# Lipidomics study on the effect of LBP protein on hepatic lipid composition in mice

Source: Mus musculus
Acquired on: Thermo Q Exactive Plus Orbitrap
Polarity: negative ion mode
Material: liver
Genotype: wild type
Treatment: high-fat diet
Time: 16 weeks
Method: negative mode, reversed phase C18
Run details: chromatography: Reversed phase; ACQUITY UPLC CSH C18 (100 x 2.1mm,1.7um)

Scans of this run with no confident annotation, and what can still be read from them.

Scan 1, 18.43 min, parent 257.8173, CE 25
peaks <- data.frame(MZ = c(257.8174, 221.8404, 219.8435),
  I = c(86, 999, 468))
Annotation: Reads as inorganic or metal-containing ion.

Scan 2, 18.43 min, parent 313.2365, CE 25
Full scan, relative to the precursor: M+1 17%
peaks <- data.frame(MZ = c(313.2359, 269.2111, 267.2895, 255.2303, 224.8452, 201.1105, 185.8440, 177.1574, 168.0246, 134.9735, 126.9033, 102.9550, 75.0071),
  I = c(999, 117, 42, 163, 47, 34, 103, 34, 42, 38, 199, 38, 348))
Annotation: Best ion formula, uncertain: C18H33O4-. This scan alone may not settle the call.

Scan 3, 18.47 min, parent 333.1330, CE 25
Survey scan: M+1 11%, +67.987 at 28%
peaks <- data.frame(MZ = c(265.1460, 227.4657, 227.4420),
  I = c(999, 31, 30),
  ion = c("C12H25O4S- (CHNaO2 lost)", NA, NA))
Annotation: Tentatively Dodecyl sulfate, CCCCCCCCCCCCOS(=O)(=O)O or a related isomer (C12H26O4S, [M-H+HCOONa]-). This ion alone may not settle the call.

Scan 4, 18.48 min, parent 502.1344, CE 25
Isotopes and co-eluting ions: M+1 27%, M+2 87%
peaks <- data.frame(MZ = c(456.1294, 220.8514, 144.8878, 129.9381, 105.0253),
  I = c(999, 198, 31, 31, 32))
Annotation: Neutral losses: CH2O2 to 456.1294. Tentative formulas, best first: C24H25ClN3O7- (51% of fragment height). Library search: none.

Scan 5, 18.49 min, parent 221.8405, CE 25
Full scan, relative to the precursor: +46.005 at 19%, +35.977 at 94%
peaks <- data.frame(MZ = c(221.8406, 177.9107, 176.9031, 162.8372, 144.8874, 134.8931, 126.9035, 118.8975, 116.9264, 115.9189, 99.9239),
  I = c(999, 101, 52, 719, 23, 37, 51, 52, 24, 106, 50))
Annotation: Reads as inorganic or metal-containing ion.

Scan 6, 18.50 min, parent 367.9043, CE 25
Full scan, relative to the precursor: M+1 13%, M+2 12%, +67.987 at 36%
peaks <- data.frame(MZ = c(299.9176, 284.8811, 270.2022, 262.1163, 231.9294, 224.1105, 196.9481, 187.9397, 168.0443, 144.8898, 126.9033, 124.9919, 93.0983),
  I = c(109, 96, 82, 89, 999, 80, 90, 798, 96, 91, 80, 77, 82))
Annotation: Reads as inorganic or metal-containing ion. This scan alone may not settle the call.

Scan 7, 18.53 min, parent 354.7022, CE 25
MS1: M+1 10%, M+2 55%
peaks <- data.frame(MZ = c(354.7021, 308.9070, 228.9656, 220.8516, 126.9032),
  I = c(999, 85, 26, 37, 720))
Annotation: Reads as inorganic or metal-containing ion.

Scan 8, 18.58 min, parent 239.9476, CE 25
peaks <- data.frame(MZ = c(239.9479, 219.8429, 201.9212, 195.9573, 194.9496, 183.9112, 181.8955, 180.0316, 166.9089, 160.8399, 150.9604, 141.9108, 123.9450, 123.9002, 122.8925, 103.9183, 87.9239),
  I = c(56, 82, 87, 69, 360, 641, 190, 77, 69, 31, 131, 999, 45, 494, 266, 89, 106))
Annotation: Reads as inorganic or metal-containing ion.
